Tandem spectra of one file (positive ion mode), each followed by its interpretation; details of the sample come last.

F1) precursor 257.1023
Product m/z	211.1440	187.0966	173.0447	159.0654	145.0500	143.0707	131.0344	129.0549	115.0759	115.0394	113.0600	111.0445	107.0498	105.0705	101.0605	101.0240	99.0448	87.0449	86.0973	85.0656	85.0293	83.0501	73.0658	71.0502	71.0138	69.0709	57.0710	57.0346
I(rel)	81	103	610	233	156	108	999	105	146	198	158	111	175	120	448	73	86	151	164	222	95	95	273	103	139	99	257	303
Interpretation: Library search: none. No formula scored well. Mass differences fit C6H10O4 to 111.0445. Fragments with one fitting formula: 131.0344 C5H7O4+, 129.0549 C6H9O3+, 115.0759 C6H11O2+, 115.0394 C5H7O3+, 113.0600 C6H9O2+, 111.0445 C6H7O2+, 107.0498 C7H7O+, 105.0705 C8H9+, 101.0605 C5H9O2+, 101.0240 C4H5O3+, 99.0448 C5H7O2+, 87.0449 C4H7O2+, 86.0973 C5H12N+, 85.0656 C5H9O+, 85.0293 C4H5O2+, 83.0501 C5H7O+. Eluted at 425 s.

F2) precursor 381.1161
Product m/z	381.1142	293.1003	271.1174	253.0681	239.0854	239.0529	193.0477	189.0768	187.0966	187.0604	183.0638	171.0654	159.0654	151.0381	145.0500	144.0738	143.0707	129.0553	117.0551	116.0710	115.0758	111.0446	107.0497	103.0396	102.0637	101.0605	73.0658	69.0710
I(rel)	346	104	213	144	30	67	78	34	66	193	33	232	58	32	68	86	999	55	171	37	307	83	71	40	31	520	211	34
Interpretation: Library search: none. Formula candidates: C16H22NaO9+, score 0.15. Fragments with one fitting formula: 129.0553 C6H9O3+, 117.0551 C5H9O3+, 115.0758 C6H11O2+, 111.0446 C6H7O2+, 107.0497 C7H7O+, 101.0605 C5H9O2+. Eluted at 427 s.

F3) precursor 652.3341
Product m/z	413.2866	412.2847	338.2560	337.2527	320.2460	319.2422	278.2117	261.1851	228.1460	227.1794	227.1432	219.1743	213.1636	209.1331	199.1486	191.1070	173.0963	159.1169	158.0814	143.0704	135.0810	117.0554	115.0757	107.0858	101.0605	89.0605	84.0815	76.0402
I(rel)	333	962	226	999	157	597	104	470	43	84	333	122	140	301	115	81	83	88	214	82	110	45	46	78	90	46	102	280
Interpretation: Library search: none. Formula candidates: C33H50NO12+, score 0.14. Fragments with one fitting formula: 159.1169 C12H15+, 135.0810 C9H11O+, 107.0858 C8H11+, 101.0605 C5H9O2+, 84.0815 C5H10N+, 76.0402 C2H6NO2+. Eluted at 425 s.

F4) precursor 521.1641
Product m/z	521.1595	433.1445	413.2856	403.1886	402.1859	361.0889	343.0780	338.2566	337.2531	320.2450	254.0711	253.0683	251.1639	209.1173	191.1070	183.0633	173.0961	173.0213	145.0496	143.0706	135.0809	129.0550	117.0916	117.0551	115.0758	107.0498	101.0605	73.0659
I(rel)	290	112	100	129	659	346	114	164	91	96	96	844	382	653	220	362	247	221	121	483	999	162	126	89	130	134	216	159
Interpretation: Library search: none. No formula scored well. Fragments with one fitting formula: 135.0809 C9H11O+, 129.0550 C6H9O3+, 117.0916 C6H13O2+, 117.0551 C5H9O3+, 115.0758 C6H11O2+, 107.0498 C7H7O+, 101.0605 C5H9O2+. Eluted at 423 s.

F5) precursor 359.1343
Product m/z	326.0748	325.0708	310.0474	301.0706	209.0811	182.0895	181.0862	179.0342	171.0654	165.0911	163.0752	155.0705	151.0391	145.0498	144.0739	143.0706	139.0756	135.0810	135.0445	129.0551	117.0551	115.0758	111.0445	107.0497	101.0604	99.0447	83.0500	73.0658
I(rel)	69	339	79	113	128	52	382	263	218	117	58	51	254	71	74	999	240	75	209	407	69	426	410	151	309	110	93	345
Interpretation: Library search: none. Formula candidates: C16H23O9+, score 0.51; C17H19N4O5+, score 0.13. The first would be C16H22O9 as [M+H]+. Under C16H23O9+: main product ions: 209.0811 C11H13O4+, 181.0862 C10H13O3+, 179.0342 C9H7O4+, 171.0654 C8H11O4+, 165.0911 C10H13O2+, 163.0752 C10H11O2+, 155.0705 C8H11O3+, 151.0391 C8H7O3+, 145.0498 C6H9O4+, 139.0756 C8H11O2+, 135.0810 C9H11O+, 135.0445 C8H7O2+, 129.0551 C6H9O3+, 117.0551 C5H9O3+, 115.0758 C6H11O2+, 111.0445 C6H7O2+, 107.0497 C7H7O+, 101.0604 C5H9O2+, 99.0447 C5H7O2+, 83.0500 C5H7O+, 73.0658 C4H9O+. Eluted at 426 s.

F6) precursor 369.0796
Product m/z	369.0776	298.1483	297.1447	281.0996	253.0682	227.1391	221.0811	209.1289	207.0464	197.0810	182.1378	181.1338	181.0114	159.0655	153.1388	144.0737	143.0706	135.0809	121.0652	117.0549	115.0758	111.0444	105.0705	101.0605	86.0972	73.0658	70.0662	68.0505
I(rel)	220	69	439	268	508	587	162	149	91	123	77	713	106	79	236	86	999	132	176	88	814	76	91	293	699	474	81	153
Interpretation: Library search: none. Formula candidates: C13H17N6O3S2+, score 0.19. Fragments with one fitting formula: 153.1388 C9H17N2+, 135.0809 C9H11O+, 121.0652 C8H9O+, 117.0549 C5H9O3+, 115.0758 C6H11O2+, 111.0444 C6H7O2+, 105.0705 C8H9+, 101.0605 C5H9O2+, 86.0972 C5H12N+. Eluted at 423 s.

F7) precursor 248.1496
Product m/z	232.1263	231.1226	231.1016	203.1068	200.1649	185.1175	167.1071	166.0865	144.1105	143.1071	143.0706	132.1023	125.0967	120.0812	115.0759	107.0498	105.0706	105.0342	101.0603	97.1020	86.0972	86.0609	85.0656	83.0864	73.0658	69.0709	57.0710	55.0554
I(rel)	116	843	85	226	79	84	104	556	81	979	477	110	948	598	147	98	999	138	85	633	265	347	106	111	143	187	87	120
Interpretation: Ion formula probably C11H22NO5+. Confidence 0.77. Eluted at 428 s.
Annotated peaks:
- m/z 231.1226 C11H19O5+ (NH3 lost)
- m/z 185.1175 C10H17O3+ (CH5NO2 lost)
- m/z 167.1071 C10H15O2+ (CH7NO3 lost)
- m/z 166.0865 C9H12NO2+ (C2H10O3 lost)
- m/z 143.1071 C8H15O2+ (C3H7NO3 lost)
- m/z 125.0967 C8H13O+ (C3H9NO4 lost)
- m/z 115.0759 C6H11O2+ (C5H11NO3 lost)
- m/z 107.0498 C7H7O+ (C4H15NO4 lost)
- m/z 105.0706 C8H9+ (C3H13NO5 lost)
- m/z 105.0342 C7H5O+ (C4H17NO4 lost)
- m/z 101.0603 C5H9O2+ (C6H13NO3 lost)
- m/z 97.1020 C7H13+ (C4H9NO5 lost)
- m/z 85.0656 C5H9O+ (C6H13NO4 lost)
- m/z 83.0864 C6H11+ (C5H11NO5 lost)
- m/z 73.0658 C4H9O+ (C7H13NO4 lost)
- m/z 69.0709 C5H9+ (C6H13NO5 lost)
- m/z 57.0710 C4H9+ (C7H13NO5 lost)
- m/z 55.0554 C4H7+ (C7H15NO5 lost)

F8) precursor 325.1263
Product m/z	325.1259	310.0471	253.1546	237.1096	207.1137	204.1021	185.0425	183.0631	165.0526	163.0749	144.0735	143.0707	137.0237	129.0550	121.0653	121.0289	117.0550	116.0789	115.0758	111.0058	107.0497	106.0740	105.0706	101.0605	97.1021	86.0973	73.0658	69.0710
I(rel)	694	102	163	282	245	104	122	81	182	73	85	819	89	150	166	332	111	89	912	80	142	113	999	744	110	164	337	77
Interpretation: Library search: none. No formula scored well. Fragments with one fitting formula: 129.0550 C6H9O3+, 121.0653 C8H9O+, 117.0550 C5H9O3+, 115.0758 C6H11O2+, 107.0497 C7H7O+, 105.0706 C8H9+, 101.0605 C5H9O2+, 97.1021 C7H13+, 86.0973 C5H12N+. Eluted at 427 s.

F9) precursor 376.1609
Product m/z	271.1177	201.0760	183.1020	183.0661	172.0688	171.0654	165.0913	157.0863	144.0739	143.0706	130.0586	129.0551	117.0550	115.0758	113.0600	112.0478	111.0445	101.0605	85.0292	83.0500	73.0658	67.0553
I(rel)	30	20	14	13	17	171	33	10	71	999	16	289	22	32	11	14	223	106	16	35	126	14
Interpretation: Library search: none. Formula candidates: C16H26NO9+, score 0.30. Fragments with one fitting formula: 129.0551 C6H9O3+, 111.0445 C6H7O2+, 101.0605 C5H9O2+. Eluted at 426 s.

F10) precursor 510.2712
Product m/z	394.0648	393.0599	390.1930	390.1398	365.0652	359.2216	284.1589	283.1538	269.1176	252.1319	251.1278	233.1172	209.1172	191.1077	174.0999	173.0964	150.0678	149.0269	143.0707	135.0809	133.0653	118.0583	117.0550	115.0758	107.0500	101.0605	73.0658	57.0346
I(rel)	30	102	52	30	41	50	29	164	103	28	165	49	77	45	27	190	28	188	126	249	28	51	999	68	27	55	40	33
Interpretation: Ion formula probably C26H40NO9+. This scan alone may not settle the call. Confidence 0.65. Eluted at 426 s.
Annotated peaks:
- m/z 390.1930 C21H28NO6+ (C5H12O3 lost)
- m/z 359.2216 C22H31O4+ (C4H9NO5 lost)
- m/z 283.1538 C15H23O5+
- m/z 269.1176 C17H17O3+
- m/z 251.1278 C14H19O4+
- m/z 233.1172 C14H17O3+
- m/z 209.1172 C12H17O3+
- m/z 191.1077 C12H15O2+
- m/z 173.0964 C12H13O+
- m/z 135.0809 C9H11O+
- m/z 117.0550 C5H9O3+
- m/z 115.0758 C6H11O2+
- m/z 101.0605 C5H9O2+
- m/z 73.0658 C4H9O+

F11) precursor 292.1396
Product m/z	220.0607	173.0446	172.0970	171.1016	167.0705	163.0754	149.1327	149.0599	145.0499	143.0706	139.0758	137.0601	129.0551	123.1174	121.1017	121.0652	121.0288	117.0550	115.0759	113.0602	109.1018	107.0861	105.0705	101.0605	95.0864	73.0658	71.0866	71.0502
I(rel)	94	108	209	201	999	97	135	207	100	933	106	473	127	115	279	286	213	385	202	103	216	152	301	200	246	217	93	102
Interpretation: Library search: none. Formula candidates: C12H22NO7+, score 0.65. Under C12H22NO7+: fragments: 173.0446 C7H9O5+, 172.0970 C8H14NO3+, 171.1016 C9H15O3+, 167.0705 C9H11O3+, 163.0754 C10H11O2+, 149.1327 C11H17+, 149.0599 C9H9O2+, 145.0499 C6H9O4+, 139.0758 C8H11O2+, 137.0601 C8H9O2+, 129.0551 C6H9O3+, 123.1174 C9H15+, 121.1017 C9H13+, 121.0652 C8H9O+, 121.0288 C7H5O2+, 117.0550 C5H9O3+, 115.0759 C6H11O2+, 113.0602 C6H9O2+, 109.1018 C8H13+, 107.0861 C8H11+, 105.0705 C8H9+, 101.0605 C5H9O2+, 95.0864 C7H11+, 73.0658 C4H9O+, 71.0866 C5H11+, 71.0502 C4H7O+. Eluted at 426 s.

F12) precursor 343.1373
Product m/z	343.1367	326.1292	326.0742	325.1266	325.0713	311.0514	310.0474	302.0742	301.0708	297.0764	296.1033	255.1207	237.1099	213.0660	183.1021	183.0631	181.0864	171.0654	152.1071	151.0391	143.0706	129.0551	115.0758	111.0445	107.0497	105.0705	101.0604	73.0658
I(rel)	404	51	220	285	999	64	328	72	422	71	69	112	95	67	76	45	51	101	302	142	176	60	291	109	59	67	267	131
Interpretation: Ion formula probably C14H24NaO8+. This ion alone may not settle the call. Some main peaks are unassigned, so the spectrum may be mixed. Eluted at 428 s.

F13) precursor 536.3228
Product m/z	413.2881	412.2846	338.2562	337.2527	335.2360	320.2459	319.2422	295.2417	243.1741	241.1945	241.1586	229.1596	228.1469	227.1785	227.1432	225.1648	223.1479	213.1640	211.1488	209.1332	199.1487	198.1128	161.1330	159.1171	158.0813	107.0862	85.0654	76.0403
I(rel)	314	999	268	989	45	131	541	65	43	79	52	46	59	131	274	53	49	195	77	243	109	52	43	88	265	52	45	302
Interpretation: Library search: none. No formula scored well. Fragments with one fitting formula: 159.1171 C12H15+, 107.0862 C8H11+, 76.0403 C2H6NO2+. Eluted at 423 s.

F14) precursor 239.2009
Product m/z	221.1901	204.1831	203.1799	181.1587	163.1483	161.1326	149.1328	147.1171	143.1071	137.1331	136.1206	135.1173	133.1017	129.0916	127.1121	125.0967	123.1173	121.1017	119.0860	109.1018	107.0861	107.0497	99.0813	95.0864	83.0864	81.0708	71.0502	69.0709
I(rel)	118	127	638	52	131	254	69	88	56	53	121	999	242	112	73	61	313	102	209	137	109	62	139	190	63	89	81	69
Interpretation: Ion C15H27O2+, likely [M+H]+ of C15H26O2; structure open. Confidence 0.75. Eluted at 428 s.
Annotated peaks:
- m/z 221.1901 C15H25O+ (H2O lost)
- m/z 203.1799 C15H23+ (2 H2O lost)
- m/z 181.1587 C12H21O+ (C3H6O lost)
- m/z 163.1483 C12H19+ (C3H8O2 lost)
- m/z 161.1326 C12H17+ (C3H10O2 lost)
- m/z 149.1328 C11H17+ (C4H10O2 lost)
- m/z 143.1071 C8H15O2+ (C7H12 lost)
- m/z 137.1331 C10H17+ (C5H10O2 lost)
- m/z 135.1173 C10H15+ (C5H12O2 lost)
- m/z 129.0916 C7H13O2+ (C8H14 lost)
- m/z 127.1121 C8H15O+ (C7H12O lost)
- m/z 125.0967 C8H13O+ (C7H14O lost)
- m/z 123.1173 C9H15+ (C6H12O2 lost)
- m/z 121.1017 C9H13+ (C6H14O2 lost)
- m/z 119.0860 C9H11+ (C6H16O2 lost)
- m/z 109.1018 C8H13+ (C7H14O2 lost)
- m/z 107.0861 C8H11+ (C7H16O2 lost)
- m/z 107.0497 C7H7O+ (C8H20O lost)
- m/z 99.0813 C6H11O+ (C9H16O lost)
- m/z 95.0864 C7H11+ (C8H16O2 lost)
- m/z 83.0864 C6H11+ (C9H16O2 lost)
- m/z 81.0708 C6H9+ (C9H18O2 lost)
- m/z 71.0502 C4H7O+ (C11H20O lost)
- m/z 69.0709 C5H9+ (C10H18O2 lost)
Structure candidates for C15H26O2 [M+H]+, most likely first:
- Bisabolol oxide A, CC1=CCC(C2(C)CCC(O)C(C)(C)O2)CC1, p=22%
- Bisabolol oxide B, CC1=CCC(C2(C)CCC(C(C)(C)O)O2)CC1, p=7%
- Armillariol A, CC1=CCC(C(C)=CCC(O)C(C)(C)O)CC1, p=5%
- other, p=66%

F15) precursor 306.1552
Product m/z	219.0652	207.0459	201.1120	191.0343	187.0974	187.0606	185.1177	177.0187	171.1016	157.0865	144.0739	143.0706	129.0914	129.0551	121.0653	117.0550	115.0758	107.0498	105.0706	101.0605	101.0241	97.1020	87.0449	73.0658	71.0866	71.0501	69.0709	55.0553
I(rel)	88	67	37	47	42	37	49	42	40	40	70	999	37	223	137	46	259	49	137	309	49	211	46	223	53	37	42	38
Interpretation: Ion formula probably C13H24NO7+. Confidence 0.67. Eluted at 427 s.
Annotated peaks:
- m/z 187.0974 C9H15O4+ (C4H9NO3 lost)
- m/z 185.1177 C10H17O3+ (C3H7NO4 lost)
- m/z 171.1016 C9H15O3+ (C4H9NO4 lost)
- m/z 157.0865 C8H13O3+ (C5H11NO4 lost)
- m/z 129.0551 C6H9O3+ (C7H15NO4 lost)
- m/z 121.0653 C8H9O+ (C5H15NO6 lost)
- m/z 117.0550 C5H9O3+ (C8H15NO4 lost)
- m/z 115.0758 C6H11O2+ (C7H13NO5 lost)
- m/z 107.0498 C7H7O+ (C6H17NO6 lost)
- m/z 105.0706 C8H9+
- m/z 101.0605 C5H9O2+
- m/z 101.0241 C4H5O3+
- m/z 97.1020 C7H13+
- m/z 87.0449 C4H7O2+
- m/z 73.0658 C4H9O+
- m/z 71.0866 C5H11+
- m/z 69.0709 C5H9+

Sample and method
Sample origin: Fusarium fujikuroi
MS platform: Q Exactive
Study design: Fusarium fujikuroi was grown in high- or low-nitrogen ICI medium, with or without conditioned medium from Ralstonia solanacearum GMI1000 or its ralsolamycin-deficient ΔrmyA mutant. The study asks how the bacterial lipopeptide ralsolamycin changes fungal secondary metabolite production.
Medium: high-nitrogen ICI medium (60 mM NH4NO3)
Material: culture extract
Treatment: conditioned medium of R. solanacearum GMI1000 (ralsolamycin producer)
Dataset: Fusarium
